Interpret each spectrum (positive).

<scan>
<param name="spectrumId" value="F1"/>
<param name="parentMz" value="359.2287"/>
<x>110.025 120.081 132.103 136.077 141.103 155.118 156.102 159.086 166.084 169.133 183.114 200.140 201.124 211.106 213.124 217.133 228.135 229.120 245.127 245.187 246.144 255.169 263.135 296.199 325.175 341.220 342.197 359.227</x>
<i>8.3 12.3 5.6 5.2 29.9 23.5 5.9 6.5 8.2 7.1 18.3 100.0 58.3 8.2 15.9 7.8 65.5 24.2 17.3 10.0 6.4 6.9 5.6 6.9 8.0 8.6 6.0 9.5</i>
<annotation>"" "C8H10N+" "" "" "C7H13N2O+" "C8H15N2O+" "C8H14NO2+" "" "" "C9H17N2O+" "C9H15N2O2+" "C9H18N3O2+" "" "" "C10H17N2O3+" "C13H17N2O+" "C10H18N3O3+" "C13H15N3O+•" "" "" "C10H20N3O4+" "" "C9H19N4O5+" "" "" "" "" "C16H31N4O5+ precursor"</annotation>
</scan>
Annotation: Ion C16H31N4O5+, likely [M+H]+ of C16H30N4O5; structure open. tR 3.4 min.
Possible structures for C16H30N4O5 [M+H]+ (probability): Asn-Ile-Ile, CCC(C)C(NC(=O)C(NC(=O)C(N)CC(N)=O)C(C)CC)C(=O)O 0.07; Asn-Leu-Leu, CC(C)CC(NC(=O)C(CC(C)C)NC(=O)C(N)CC(N)=O)C(=O)O 0.05; not listed 0.88

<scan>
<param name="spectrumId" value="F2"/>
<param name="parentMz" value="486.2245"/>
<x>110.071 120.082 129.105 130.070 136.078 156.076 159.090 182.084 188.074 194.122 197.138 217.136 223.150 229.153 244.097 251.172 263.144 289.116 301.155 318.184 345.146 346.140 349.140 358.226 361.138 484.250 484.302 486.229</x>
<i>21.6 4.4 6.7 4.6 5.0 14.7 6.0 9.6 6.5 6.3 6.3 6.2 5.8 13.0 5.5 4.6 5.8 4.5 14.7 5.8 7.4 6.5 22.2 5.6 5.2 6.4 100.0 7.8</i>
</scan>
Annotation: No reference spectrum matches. No confident formula. By mass alone: 156.076 C6H10N3O2+, 110.071 C5H8N3+. Possible markers: 110.071 (histidine immonium). tR 4.2 min.

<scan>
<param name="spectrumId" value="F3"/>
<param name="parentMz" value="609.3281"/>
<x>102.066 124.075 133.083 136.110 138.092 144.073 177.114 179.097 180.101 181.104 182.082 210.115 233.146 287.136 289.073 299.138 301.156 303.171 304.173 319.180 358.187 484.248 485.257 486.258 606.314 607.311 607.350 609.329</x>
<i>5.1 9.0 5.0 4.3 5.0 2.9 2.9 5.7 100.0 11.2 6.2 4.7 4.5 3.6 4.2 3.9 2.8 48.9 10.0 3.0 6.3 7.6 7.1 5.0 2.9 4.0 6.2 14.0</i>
<annotation>"C3H8N3O+" "" "" "" "C8H12NO+" "" "" "" "C10H14NO2+" "" "" "" "" "" "" "" "" "C17H23N2O3+" "" "" "C17H28NO7+" "C31H34NO4+" "" "C26H36N3O6+" "" "" "" "C33H45N4O7+ precursor"</annotation>
</scan>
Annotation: Ion C33H45N4O7+, likely [M+H]+ of C33H44N4O7; structure open. tR 4.6 min.
Possible structures for C33H44N4O7 [M+H]+ (probability): CCC1=C(C)C(Cc2[nH]c(Cc3[nH]c(CC4NC(=O)C(C)=C4CCO)c(C)c3CCC(=O)O)c(CCC(=O)O)c2C)NC1=O 0.30; CC=C1C(=O)NC(Cc2[nH]c(Cc3[nH]c(=CC4NC(=O)C(C)C4CC)c(=CO)c3CCC(=O)O)c(CCC(=O)O)c2C)C1C 0.04; CCC1C(=O)NC(Cc2[nH]c(Cc3[nH]c(C=C4NC(=O)C(C)C4CC)c(C)c3CCC(=O)O)c(CCC(=O)O)c2C)C1=CO 0.04; not listed 0.62

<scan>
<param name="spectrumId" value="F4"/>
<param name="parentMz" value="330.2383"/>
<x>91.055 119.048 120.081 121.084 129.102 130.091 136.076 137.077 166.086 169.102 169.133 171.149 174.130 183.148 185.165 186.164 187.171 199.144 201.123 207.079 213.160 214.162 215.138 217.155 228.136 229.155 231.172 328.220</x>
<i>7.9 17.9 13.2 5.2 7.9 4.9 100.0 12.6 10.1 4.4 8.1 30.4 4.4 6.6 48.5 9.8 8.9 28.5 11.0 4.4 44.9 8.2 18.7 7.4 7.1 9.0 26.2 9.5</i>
<annotation>"" "C8H7O+" "C8H10N+" "" "C6H13N2O+" "" "C8H10NO+" "" "C9H12NO2+" "C13H13+" "C9H17N2O+" "C9H19N2O+" "" "C10H19N2O+" "C10H21N2O+" "" "" "C10H19N2O2+" "C9H17N2O3+" "" "C11H21N2O2+" "" "" "C10H21N2O3+" "" "C11H21N2O3+" "C14H21N3+•" ""</annotation>
</scan>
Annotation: Ion C16H32N3O4+, likely [M+H]+ of C16H31N3O4; structure open. tR 3.3 min.

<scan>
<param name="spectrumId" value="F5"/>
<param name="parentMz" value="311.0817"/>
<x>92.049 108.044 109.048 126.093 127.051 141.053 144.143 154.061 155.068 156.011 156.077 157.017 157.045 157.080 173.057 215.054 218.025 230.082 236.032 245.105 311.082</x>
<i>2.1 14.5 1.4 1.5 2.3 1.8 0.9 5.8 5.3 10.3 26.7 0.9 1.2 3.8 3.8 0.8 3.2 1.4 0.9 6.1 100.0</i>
<annotation>"C6H6N+ from *c1ccc(N)cc1" "C6H6NO+" "" "" "C5H7N2O2+" "" "" "C6H8N3O2+ from *Nc1cc(OC)nc(OC)n1" "C6H9N3O2+•" "C6H6NO2S+ from *S(=O)(=O)c1ccc(N)cc1" "C6H10N3O2+ from *Nc1cc(OC)nc(OC)n1" "" "" "" "C9H7N3O+•" "" "C9H6N4OS+•" "" "" "" "C12H15N4O4S+ precursor"</annotation>
</scan>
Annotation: [M+H]+ of C12H14N4O4S, probably Sulfadimethoxine, COc1cc(NS(=O)(=O)c2ccc(N)cc2)nc(OC)n1. tR 4.3 min.
Possible structures for C12H14N4O4S [M+H]+ (probability): Sulfadimethoxine, COc1cc(NS(=O)(=O)c2ccc(N)cc2)nc(OC)n1 0.78; sulphamoprine, COc1cc(OC)nc(NS(=O)(=O)c2ccc(N)cc2)n1 0.09; Sulfadoxine, COc1ncnc(NS(=O)(=O)c2ccc(N)cc2)c1OC 0.05; not listed 0.08

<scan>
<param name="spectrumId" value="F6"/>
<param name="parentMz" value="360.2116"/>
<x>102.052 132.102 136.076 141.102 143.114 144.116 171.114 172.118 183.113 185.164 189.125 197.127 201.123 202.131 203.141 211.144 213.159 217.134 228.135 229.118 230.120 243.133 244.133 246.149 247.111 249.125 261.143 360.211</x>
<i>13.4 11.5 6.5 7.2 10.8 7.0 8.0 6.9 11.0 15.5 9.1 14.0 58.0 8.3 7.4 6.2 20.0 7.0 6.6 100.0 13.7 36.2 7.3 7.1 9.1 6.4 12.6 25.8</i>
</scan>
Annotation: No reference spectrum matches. Candidate ion formulas, none certain: C16H30N3O6+, score 0.08. By mass alone: 136.076 C8H10NO+, 132.102 C6H14NO2+. tR 3.2 min.

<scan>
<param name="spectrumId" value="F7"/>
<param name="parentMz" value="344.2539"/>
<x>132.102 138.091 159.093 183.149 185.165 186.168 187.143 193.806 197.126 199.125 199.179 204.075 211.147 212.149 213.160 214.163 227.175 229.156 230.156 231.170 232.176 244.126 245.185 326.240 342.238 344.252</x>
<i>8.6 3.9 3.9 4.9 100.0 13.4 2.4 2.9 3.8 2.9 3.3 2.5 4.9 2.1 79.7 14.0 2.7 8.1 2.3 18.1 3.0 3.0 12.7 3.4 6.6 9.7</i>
<annotation>"C6H14NO2+" "" "" "C10H19N2O+" "C10H21N2O+" "" "" "" "" "" "" "" "" "" "C11H21N2O2+" "" "" "" "" "C11H23N2O3+" "" "" "C12H25N2O3+" "" "" "C17H34N3O4+ precursor"</annotation>
</scan>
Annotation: Tentatively Ile-Val-Leu, CCC(C)C(N)C(=O)NC(C(=O)NC(CC(C)C)C(=O)O)C(C)C or a related isomer (C17H33N3O4, [M+H]+). tR 3.6 min.

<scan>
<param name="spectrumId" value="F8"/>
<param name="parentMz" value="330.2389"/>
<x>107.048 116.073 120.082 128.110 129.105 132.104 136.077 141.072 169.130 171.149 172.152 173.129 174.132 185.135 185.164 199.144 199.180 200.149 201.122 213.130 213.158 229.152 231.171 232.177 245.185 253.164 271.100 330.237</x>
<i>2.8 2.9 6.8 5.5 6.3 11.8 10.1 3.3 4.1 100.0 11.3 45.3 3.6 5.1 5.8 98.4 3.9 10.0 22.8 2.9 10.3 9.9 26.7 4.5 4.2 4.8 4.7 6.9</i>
<annotation>"" "" "" "" "" "" "C8H10NO+" "" "" "C9H19N2O+" "" "C8H17N2O2+" "" "" "C10H21N2O+" "C10H19N2O2+" "" "" "" "" "" "" "C11H23N2O3+" "" "" "" "" "C16H32N3O4+ precursor"</annotation>
</scan>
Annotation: Best ion formula, uncertain: C16H32N3O4+. This scan alone may not settle the call. tR 3.3 min.
Possible structures for C16H31N3O4 [M+H]+ (probability): Val-Val-Ile, CCC(C)C(NC(=O)C(NC(=O)C(N)C(C)C)C(C)C)C(=O)O 0.09; Ile-Val-Val, CCC(C)C(N)C(=O)NC(C(=O)NC(C(=O)O)C(C)C)C(C)C 0.08; Leu-Val-Val, CC(C)CC(N)C(=O)NC(C(=O)NC(C(=O)O)C(C)C)C(C)C 0.05; not listed 0.78

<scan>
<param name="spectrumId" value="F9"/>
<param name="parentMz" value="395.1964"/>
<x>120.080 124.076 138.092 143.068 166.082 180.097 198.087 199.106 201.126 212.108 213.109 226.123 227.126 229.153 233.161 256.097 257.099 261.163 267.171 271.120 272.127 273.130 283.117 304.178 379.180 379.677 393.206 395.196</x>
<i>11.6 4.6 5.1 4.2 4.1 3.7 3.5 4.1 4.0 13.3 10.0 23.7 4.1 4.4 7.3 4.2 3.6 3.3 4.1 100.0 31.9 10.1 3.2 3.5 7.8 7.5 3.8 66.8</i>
<annotation>"" "C7H10NO+" "" "" "" "" "" "" "" "" "" "C15H16NO+" "" "" "" "C15H14NO3+" "" "" "" "C16H17NO3+•" "C16H18NO3+" "" "" "" "" "" "" "C23H27N2O4+ precursor"</annotation>
</scan>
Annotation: Ion C23H27N2O4+, likely [M+H]+ of C23H26N2O4; structure open. This scan alone may not settle the call. tR 3.9 min.

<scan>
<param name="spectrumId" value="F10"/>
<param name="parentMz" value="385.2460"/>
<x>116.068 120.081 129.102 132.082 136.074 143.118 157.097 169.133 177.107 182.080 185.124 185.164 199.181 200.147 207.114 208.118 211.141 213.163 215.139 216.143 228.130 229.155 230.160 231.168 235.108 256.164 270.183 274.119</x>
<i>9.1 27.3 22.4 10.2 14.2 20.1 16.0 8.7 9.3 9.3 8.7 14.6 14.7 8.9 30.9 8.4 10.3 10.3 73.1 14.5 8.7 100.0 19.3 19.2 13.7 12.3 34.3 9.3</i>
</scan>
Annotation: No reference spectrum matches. No confident formula. By mass alone: 157.097 C7H13N2O2+, 143.118 C7H15N2O+, 120.081 C8H10N+. Possible markers: 120.081 (phenylalanine immonium). tR 3.4 min.

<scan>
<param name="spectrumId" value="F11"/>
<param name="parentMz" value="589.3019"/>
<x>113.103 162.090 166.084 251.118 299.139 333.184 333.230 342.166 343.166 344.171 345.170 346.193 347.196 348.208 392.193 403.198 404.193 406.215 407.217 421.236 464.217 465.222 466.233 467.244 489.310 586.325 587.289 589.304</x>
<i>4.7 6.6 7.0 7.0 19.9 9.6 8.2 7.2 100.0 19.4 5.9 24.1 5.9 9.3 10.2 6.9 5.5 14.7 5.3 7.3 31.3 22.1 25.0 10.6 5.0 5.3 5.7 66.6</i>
<annotation>"" "" "" "C16H15N2O+" "C17H19N2O3+" "C23H25O2+" "" "C15H24N3O6+" "C19H23N2O4+" "" "" "C24H26O2+•" "" "C22H26N3O+" "C20H28N2O6+•" "C20H27N4O5+" "" "" "" "" "C26H30N3O5+" "" "C26H32N3O5+" "" "C31H41N2O3+" "" "" "C33H41N4O6+ precursor"</annotation>
</scan>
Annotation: [M+H]+ of C33H40N4O6; best candidate, uncertain: C=CC1=C(C)C(CC2=NC(=Cc3[nH]c(CC4NC(=O)C(C)=C4CC)c(C)c3CCC(=O)O)C(CCC(=O)O)=C2C)NC1=O. tR 4.4 min.
Possible structures for C33H40N4O6 [M+H]+ (probability): C=CC1=C(C)C(CC2=NC(=Cc3[nH]c(CC4NC(=O)C(C)=C4CC)c(C)c3CCC(=O)O)C(CCC(=O)O)=C2C)NC1=O 0.60; not listed 0.40

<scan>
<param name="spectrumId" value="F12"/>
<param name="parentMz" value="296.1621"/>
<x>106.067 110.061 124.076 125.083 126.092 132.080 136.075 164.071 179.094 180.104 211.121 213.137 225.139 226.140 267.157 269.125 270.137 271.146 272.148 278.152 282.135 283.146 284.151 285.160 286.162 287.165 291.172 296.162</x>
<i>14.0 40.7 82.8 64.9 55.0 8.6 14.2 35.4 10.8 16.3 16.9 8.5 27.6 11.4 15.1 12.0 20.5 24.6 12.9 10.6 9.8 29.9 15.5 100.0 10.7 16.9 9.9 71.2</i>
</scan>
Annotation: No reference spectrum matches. No confident formula. Mass differences fit H2O to 278.152. By mass alone: 132.080 C9H10N+, 126.092 C7H12NO+, 124.076 C7H10NO+. tR 4.3 min.

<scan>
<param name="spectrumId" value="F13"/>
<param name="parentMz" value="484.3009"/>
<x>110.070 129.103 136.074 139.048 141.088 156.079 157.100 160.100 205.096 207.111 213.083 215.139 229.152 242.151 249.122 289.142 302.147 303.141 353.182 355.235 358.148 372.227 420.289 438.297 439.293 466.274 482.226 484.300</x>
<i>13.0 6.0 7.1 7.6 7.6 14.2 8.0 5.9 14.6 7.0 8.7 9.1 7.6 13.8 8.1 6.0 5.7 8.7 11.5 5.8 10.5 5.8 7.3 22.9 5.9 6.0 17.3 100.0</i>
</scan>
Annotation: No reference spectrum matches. No confident formula. By mass alone: 129.103 C6H13N2O+. tR 4.0 min.

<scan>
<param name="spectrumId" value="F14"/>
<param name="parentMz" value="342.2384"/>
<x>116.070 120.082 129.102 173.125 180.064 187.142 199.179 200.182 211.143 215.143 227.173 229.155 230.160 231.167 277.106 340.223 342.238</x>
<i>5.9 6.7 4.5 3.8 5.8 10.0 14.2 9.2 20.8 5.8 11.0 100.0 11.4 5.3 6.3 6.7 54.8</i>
<annotation>"C5H10NO2+" "" "C6H13N2O+" "" "" "" "" "" "" "C15H19O+" "" "C11H21N2O3+" "" "" "" "" "C17H32N3O4+ precursor"</annotation>
</scan>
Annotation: Tentatively diprotin A, CCC(C)C(N)C(=O)N1CCCC1C(=O)NC(C(=O)O)C(C)CC or a related isomer (C17H31N3O4, [M+H]+). This scan alone may not settle the call. tR 3.5 min.
Possible structures for C17H31N3O4 [M+H]+ (probability): diprotin A, CCC(C)C(N)C(=O)N1CCCC1C(=O)NC(C(=O)O)C(C)CC 0.14; not listed 0.86

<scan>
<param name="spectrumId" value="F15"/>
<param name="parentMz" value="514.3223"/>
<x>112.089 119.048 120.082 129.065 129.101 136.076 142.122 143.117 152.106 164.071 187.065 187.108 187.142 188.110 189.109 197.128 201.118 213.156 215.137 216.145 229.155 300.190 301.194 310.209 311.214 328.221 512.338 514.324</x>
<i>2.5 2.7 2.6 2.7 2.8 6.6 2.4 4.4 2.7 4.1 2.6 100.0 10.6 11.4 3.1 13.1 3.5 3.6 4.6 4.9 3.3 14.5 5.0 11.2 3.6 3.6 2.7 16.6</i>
<annotation>"" "" "" "" "" "C8H10NO+" "" "C7H15N2O+" "" "C9H10NO2+" "" "C8H15N2O3+" "" "" "" "C10H17N2O2+" "" "" "" "C8H18N5O2+" "" "C14H26N3O4+" "" "C11H28N5O5+" "" "" "" "C24H44N5O7+ precursor"</annotation>
</scan>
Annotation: Ion C24H44N5O7+, likely [M+H]+ of C24H43N5O7; structure open. tR 3.6 min.

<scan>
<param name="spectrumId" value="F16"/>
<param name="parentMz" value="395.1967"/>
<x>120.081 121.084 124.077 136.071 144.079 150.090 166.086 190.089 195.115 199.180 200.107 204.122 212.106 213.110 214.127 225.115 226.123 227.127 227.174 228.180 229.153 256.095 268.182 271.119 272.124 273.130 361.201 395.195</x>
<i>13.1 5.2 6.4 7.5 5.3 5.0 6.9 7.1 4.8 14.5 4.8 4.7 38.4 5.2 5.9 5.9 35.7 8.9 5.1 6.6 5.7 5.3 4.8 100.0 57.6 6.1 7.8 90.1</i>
<annotation>"C8H10N+" "" "" "" "" "" "C9H12NO2+" "" "" "" "C13H14NO+" "C9H18NO4+" "C14H14NO+" "" "" "" "C15H16NO+" "" "" "" "" "" "" "C16H17NO3+•" "" "" "" "C23H27N2O4+ precursor"</annotation>
</scan>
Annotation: Ion C23H27N2O4+, likely [M+H]+ of C23H26N2O4; structure open. This scan alone may not settle the call. tR 3.9 min.

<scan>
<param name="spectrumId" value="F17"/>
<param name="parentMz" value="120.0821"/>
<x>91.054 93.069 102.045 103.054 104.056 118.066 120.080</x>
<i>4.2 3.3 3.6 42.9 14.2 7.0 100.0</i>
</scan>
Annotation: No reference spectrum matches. No confident formula. By mass alone: 103.054 C8H7+, 91.054 C7H7+. tR 0.5 min.

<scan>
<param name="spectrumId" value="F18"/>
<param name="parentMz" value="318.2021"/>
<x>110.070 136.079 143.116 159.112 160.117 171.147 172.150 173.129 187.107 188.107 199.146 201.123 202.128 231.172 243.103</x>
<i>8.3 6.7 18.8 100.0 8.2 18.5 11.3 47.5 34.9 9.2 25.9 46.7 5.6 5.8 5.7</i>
<annotation>"" "" "" "C7H15N2O2+" "" "" "" "C8H17N2O2+" "C8H15N2O3+" "C12H14NO+" "" "C9H17N2O3+" "" "" ""</annotation>
</scan>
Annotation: Ion C14H28N3O5+, likely [M+H]+ of C14H27N3O5; structure open. tR 2.8 min.
Possible structures for C14H27N3O5 [M+H]+ (probability): Ser-Val-Leu, CC(C)CC(NC(=O)C(NC(=O)C(N)CO)C(C)C)C(=O)O 0.25; Ser-Val-Ile, CCC(C)C(NC(=O)C(NC(=O)C(N)CO)C(C)C)C(=O)O 0.12; not listed 0.63

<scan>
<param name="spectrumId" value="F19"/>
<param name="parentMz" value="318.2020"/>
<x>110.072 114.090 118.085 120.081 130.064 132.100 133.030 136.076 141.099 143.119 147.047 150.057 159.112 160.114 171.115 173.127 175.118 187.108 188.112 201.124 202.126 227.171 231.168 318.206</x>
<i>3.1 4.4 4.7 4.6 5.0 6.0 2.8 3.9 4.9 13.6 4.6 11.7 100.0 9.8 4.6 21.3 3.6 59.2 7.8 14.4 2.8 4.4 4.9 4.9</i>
<annotation>"" "" "" "C8H10N+" "" "" "" "" "" "" "" "" "C7H15N2O2+" "" "" "" "" "C8H15N2O3+" "" "C9H17N2O3+" "" "" "" ""</annotation>
</scan>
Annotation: Ion C14H28N3O5+, likely [M+H]+ of C14H27N3O5; structure open. This scan alone may not settle the call. tR 3.0 min.
Possible structures for C14H27N3O5 [M+H]+ (probability): Val-Ser-Ile, CCC(C)C(NC(=O)C(CO)NC(=O)C(N)C(C)C)C(=O)O 0.05; Ser-Val-Ile, CCC(C)C(NC(=O)C(NC(=O)C(N)CO)C(C)C)C(=O)O 0.04; Ser-Val-Leu, CC(C)CC(NC(=O)C(NC(=O)C(N)CO)C(C)C)C(=O)O 0.03; not listed 0.88

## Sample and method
Organism or sample type: Homo sapiens
Mass spectrometer: maXis
Study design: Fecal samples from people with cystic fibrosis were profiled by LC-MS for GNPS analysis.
Clinical group: cystic fibrosis
Material: feces
Title: CF Fecal study
Keywords: cystic fibrosis, fecal
